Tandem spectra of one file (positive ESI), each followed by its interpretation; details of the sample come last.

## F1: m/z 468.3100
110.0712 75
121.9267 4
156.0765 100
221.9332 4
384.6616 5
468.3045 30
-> By mass alone: 156.0765 C6H10N3O2+, 110.0712 C5H8N3+. Elutes at 215 s.

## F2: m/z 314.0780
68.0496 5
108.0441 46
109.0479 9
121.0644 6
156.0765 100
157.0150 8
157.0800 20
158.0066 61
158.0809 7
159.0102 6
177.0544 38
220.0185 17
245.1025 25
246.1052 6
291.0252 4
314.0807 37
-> By mass alone: 156.0765 C6H10N3O2+, 108.0441 C6H6NO+. Elutes at 219 s.

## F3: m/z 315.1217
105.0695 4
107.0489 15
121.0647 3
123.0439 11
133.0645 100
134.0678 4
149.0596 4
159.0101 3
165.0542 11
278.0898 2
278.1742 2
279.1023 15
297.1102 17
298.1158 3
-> Tentatively 6-Hydroxyenterolactone, O=C1OCC(Cc2cccc(O)c2)C1Cc1cc(O)ccc1O or a related isomer (C18H18O5, [M+H]+). Class: Furanoid lignans. Confidence 0.52. Elutes at 216 s.
Assigned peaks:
- 279.1023 C18H15O3+ (2 H2O lost)
- 165.0542 C9H9O3+
- 149.0596 C9H9O2+
- 133.0645 C9H9O+
- 123.0439 C7H7O2+
- 107.0489 C7H7O+
- 105.0695 C8H9+
Ranked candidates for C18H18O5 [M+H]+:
- 5-Hydroxyenterolactone, O=C1OCC(Cc2cccc(O)c2)C1Cc1cc(O)cc(O)c1 (0.26)
- 4'-Hydroxyenterolactone, O=C1OCC(Cc2ccc(O)c(O)c2)C1Cc1cccc(O)c1 (0.10)
- 4-Hydroxyenterolactone, O=C1OCC(Cc2cccc(O)c2)C1Cc1ccc(O)c(O)c1 (0.08)
- 6'-Hydroxyenterolactone, O=C1OCC(Cc2cc(O)ccc2O)C1Cc1cccc(O)c1 (0.04)
- 6-Hydroxyenterolactone, O=C1OCC(Cc2cccc(O)c2)C1Cc1cc(O)ccc1O (0.04)
- none of these (0.48)

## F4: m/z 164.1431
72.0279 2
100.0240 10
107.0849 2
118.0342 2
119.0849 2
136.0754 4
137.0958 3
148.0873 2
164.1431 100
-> Ion formula probably C11H18N+. This scan alone may not settle the call. Elutes at 223 s.

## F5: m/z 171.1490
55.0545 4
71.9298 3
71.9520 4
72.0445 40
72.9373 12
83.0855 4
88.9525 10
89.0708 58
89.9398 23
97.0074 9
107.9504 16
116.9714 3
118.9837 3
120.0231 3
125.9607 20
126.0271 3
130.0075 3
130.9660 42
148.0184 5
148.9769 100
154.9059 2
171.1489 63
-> Ion formula probably C9H19N2O+. Some main peaks are unassigned, so the spectrum may be mixed. Elutes at 203 s.

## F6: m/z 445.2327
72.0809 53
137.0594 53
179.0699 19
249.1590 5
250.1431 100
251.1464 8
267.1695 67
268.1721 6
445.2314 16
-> [M+H]+ of C24H32N2O6; best candidate, uncertain: JBIR-94, COc1cc(CCC(=O)NCCCCNC(=O)CCc2ccc(O)c(OC)c2)ccc1O. Class: Phenols. Confidence 0.70. Elutes at 202 s.
Assigned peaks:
- 445.2314 C24H33N2O6+ precursor
- 267.1695 C14H23N2O3+
- 250.1431 C14H20NO3+
- 249.1590 C14H21N2O2+
- 179.0699 C10H11O3+
- 137.0594 C8H9O2+
- 72.0809 C4H10N+
Ranked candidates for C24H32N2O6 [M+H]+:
- JBIR-94, COc1cc(CCC(=O)NCCCCNC(=O)CCc2ccc(O)c(OC)c2)ccc1O (0.70)
- none of these (0.30)

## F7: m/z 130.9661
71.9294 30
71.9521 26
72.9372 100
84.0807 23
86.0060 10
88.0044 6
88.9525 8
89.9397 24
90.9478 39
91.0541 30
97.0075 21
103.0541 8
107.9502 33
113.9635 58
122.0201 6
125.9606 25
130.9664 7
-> Likely inorganic or metal-containing ion. Confidence 0.80. Elutes at 211 s.

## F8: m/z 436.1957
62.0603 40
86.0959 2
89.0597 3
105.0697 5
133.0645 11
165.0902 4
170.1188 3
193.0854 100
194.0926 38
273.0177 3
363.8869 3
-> Tentative formulas, best first: C22H30NO8+ (score 0.84, explains 87%). If C22H30NO8+: fragments: 193.0854 C11H13O3+, 165.0902 C10H13O2+, 133.0645 C9H9O+, 105.0697 C8H9+. Elutes at 204 s.

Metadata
Species: Rattus
Mass spectrometer: Q Exactive
Preparation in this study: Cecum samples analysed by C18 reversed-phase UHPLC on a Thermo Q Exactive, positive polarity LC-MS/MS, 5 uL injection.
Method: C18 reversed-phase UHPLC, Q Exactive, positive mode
Material: cecum
Data set: SEED - Rat Cecum
